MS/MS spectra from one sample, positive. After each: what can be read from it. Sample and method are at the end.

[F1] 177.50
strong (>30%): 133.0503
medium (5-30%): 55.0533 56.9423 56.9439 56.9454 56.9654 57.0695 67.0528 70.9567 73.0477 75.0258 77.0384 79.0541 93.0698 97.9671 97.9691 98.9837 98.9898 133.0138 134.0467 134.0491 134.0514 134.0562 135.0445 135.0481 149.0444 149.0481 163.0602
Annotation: No formula scored well. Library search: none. It comes off at 748 s.

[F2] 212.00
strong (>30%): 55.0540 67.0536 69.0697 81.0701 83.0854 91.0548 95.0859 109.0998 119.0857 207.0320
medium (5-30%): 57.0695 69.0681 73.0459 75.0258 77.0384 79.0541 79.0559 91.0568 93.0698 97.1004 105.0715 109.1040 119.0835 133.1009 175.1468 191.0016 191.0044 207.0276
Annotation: Small ions: 77.0384 C6H5+. No formula scored well. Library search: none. It comes off at 748 s.

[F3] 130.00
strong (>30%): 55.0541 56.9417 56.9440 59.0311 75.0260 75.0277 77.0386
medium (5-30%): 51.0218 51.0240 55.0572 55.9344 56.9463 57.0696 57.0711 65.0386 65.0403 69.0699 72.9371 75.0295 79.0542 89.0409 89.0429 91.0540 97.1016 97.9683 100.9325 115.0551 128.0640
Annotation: No formula scored well. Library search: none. It comes off at 748 s.

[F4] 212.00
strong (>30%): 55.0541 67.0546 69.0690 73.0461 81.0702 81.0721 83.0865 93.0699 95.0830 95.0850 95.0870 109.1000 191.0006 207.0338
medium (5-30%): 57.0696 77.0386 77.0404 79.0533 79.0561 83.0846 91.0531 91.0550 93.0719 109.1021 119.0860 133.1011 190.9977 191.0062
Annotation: Small ions: 77.0386 C6H5+. No formula scored well. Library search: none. It comes off at 748 s.

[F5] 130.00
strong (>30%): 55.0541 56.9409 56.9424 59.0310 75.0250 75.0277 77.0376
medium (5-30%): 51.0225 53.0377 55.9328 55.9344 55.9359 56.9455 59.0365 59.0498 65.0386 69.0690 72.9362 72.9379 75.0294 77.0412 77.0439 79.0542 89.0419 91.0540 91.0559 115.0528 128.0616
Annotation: No formula scored well. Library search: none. It comes off at 749 s.

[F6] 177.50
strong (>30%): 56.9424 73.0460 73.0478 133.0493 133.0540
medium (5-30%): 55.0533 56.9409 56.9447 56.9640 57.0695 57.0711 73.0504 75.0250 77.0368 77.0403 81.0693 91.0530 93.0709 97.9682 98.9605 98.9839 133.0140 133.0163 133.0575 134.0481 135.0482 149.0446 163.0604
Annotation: No formula scored well. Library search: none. It comes off at 749 s.

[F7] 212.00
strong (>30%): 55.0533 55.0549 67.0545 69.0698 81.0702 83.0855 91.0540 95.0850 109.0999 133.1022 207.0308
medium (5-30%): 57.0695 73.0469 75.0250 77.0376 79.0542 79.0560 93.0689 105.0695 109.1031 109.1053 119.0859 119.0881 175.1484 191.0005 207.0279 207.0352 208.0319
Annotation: No formula scored well. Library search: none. It comes off at 749 s.

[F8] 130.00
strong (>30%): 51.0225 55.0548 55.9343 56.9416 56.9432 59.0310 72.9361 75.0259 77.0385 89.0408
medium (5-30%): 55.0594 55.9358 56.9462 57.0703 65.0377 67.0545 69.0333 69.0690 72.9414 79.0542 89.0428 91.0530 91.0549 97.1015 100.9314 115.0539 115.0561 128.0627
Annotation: No formula scored well. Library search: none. It comes off at 749 s.

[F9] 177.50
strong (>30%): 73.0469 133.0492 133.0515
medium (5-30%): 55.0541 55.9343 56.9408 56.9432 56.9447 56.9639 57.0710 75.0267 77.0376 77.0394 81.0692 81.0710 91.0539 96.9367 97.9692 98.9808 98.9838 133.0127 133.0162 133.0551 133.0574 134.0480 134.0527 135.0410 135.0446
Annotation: No formula scored well. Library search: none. It comes off at 749 s.

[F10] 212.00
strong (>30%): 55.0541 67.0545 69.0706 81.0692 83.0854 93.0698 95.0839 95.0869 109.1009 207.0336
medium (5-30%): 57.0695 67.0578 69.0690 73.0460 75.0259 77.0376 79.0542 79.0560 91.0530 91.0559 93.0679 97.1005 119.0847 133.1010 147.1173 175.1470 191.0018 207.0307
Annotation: No formula scored well. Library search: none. It comes off at 749 s.

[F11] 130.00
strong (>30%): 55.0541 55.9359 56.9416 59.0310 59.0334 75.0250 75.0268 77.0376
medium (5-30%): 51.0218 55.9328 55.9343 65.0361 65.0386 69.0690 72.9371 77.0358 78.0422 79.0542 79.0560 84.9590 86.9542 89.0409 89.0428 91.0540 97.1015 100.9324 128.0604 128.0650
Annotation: No formula scored well. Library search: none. It comes off at 750 s.

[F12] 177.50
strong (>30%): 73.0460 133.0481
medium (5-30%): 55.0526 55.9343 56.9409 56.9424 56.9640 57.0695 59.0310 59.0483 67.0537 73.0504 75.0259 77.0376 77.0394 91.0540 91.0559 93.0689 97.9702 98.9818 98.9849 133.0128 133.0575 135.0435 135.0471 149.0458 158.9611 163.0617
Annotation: No formula scored well. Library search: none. It comes off at 750 s.

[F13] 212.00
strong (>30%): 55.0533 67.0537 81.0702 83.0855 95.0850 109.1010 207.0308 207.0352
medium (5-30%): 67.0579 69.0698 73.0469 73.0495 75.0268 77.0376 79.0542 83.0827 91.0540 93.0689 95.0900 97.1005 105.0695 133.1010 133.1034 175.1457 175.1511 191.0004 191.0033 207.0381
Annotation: No formula scored well. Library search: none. It comes off at 750 s.

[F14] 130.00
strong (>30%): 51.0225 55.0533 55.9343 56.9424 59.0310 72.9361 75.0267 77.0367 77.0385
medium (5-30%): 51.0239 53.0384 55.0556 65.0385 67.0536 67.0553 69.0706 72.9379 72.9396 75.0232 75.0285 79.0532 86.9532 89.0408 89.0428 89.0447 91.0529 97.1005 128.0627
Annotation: No formula scored well. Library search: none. It comes off at 750 s.

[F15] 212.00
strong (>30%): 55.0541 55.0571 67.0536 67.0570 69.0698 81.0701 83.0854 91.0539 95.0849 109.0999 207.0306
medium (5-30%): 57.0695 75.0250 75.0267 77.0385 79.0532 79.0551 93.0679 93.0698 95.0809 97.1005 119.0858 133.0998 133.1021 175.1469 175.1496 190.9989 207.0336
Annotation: Small ions: 77.0385 C6H5+. No formula scored well. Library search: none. It comes off at 751 s.

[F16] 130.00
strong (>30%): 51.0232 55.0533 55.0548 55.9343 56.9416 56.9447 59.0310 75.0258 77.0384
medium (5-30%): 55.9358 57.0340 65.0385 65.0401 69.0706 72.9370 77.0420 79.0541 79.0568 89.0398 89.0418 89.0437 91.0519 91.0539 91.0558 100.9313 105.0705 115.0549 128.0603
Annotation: No formula scored well. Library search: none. It comes off at 751 s.

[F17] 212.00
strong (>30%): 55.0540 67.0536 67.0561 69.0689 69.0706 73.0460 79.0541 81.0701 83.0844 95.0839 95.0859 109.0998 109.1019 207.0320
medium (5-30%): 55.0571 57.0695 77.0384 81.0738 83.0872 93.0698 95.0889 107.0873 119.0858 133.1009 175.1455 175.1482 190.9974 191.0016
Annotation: Small ions: 77.0384 C6H5+. No formula scored well. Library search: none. It comes off at 751 s.

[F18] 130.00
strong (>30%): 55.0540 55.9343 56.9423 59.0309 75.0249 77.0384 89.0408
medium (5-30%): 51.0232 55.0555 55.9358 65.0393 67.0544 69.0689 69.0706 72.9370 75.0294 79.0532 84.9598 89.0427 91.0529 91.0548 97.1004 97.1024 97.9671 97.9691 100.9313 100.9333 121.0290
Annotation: No formula scored well. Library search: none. It comes off at 752 s.

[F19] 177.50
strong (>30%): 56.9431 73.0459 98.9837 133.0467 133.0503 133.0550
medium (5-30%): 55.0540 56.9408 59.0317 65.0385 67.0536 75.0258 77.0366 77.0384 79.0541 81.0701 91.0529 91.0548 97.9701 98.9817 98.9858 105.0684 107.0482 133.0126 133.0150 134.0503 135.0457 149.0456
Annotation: No formula scored well. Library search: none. It comes off at 752 s.

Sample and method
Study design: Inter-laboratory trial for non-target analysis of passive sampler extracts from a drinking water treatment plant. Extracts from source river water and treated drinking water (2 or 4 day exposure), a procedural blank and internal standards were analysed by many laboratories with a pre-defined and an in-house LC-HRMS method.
Run type: blank
Method: in-house method, reversed-phase LC-HRMS
Tags: Network
Accession: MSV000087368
